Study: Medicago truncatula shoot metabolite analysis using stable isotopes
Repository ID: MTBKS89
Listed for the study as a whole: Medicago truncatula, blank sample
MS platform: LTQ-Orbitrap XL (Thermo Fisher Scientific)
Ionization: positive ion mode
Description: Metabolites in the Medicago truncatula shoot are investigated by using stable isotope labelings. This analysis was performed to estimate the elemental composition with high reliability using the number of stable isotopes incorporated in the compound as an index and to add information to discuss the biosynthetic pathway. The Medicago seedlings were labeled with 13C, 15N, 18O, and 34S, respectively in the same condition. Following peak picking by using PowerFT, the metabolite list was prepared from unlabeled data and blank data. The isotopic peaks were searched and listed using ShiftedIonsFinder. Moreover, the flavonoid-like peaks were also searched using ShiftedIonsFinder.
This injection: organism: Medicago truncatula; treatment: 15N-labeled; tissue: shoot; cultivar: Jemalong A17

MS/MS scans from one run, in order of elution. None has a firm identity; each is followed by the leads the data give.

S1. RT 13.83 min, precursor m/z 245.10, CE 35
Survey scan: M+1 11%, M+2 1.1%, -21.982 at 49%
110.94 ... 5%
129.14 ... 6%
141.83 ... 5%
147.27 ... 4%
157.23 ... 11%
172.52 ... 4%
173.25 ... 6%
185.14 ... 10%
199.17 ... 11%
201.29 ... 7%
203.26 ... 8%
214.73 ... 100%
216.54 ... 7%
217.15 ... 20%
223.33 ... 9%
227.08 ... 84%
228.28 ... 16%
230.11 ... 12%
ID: Best ion formula, uncertain: C9H18NaO6+. The call may need more than this one scan.

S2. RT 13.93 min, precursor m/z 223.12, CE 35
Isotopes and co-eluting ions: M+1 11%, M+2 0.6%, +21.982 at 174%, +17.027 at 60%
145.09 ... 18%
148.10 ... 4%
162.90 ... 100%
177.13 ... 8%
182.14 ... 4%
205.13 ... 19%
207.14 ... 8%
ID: Best ion formula, uncertain: C9H19O6+. The call may need more than this one scan.

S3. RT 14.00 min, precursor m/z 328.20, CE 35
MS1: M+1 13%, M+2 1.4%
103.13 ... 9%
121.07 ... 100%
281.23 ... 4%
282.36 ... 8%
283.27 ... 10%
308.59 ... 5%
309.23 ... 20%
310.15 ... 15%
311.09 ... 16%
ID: Best ion formula, uncertain: C13H30NO8+. The call may need more than this one scan. Confidence 0.74.
Candidates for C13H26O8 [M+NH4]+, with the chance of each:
40% O=COCCOCCOCCOCCOCCOCCO
60% something else

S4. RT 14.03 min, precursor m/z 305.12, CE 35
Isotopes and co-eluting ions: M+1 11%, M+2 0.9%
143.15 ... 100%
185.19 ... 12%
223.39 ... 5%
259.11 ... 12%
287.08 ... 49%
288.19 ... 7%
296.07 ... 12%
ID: Best ion formula, uncertain: C11H22NaO8+. The call may need more than this one scan.

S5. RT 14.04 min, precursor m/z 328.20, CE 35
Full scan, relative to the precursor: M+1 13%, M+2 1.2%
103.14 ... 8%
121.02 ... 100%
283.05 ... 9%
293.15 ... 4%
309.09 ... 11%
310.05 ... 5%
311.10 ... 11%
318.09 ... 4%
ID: Best ion formula, uncertain: C13H30NO8+. The call may need more than this one scan.

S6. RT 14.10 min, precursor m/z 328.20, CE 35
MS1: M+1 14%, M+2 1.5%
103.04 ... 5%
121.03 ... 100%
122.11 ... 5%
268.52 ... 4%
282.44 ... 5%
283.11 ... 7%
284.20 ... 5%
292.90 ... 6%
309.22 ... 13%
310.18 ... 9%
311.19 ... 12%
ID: Best ion formula, uncertain: C13H30NO8+. The call may need more than this one scan. Confidence 0.77.
Candidates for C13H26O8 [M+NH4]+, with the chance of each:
46% O=COCCOCCOCCOCCOCCOCCO
54% something else

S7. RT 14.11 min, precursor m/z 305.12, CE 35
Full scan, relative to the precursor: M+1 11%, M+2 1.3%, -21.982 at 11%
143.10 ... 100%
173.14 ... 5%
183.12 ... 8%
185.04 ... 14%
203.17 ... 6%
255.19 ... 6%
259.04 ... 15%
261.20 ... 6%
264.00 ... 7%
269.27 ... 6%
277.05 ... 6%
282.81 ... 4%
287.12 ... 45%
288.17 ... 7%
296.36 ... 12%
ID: Best ion formula, uncertain: C11H22NaO8+. The call may need more than this one scan.

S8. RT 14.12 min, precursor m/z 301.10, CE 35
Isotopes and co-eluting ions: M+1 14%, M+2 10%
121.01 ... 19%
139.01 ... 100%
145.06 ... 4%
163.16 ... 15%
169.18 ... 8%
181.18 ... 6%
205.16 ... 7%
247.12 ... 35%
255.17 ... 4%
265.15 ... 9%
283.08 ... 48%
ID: Best ion formula, uncertain: C12H17N2O7+. The call may need more than this one scan.
